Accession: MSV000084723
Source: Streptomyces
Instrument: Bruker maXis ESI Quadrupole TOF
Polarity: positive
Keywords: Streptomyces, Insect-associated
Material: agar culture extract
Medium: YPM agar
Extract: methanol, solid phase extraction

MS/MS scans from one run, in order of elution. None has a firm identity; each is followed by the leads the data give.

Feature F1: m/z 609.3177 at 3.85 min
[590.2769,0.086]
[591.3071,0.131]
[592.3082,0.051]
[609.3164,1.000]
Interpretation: Tentative composition C35H41N6O4+.

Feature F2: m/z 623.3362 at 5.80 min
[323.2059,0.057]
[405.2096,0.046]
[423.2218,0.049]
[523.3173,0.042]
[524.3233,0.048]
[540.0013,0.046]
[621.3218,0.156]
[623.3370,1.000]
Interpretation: C27H48N6NaO9+; most likely C27H48N6O9 as [M+Na]+. No structure assigned.
Possible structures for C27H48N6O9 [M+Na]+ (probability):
  deferrioxamine E, O=C1CCC(O)=NCCCCCN(O)C(=O)CCC(O)=NCCCCCN(O)C(=O)CCC(O)=NCCCCCN1O, p=0.30
  something else, p=0.70

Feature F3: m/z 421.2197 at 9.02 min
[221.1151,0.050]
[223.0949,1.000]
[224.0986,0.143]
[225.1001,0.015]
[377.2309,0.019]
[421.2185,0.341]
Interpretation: Tentatively CCC(CC1CCC(C(C)C(=O)O)O1)OC(=O)C(C)C1CCC(CC(C)=O)O1 (C21H34O7, [M+Na]+).
Peaks:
  m/z 221.1151 C11H18NaO3+
  m/z 421.2185 precursor
Possible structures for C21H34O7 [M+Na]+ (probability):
  CCC(CC1CCC(C(C)C(=O)O)O1)OC(=O)C(C)C1CCC(CC(C)=O)O1, p=0.52
  something else, p=0.48
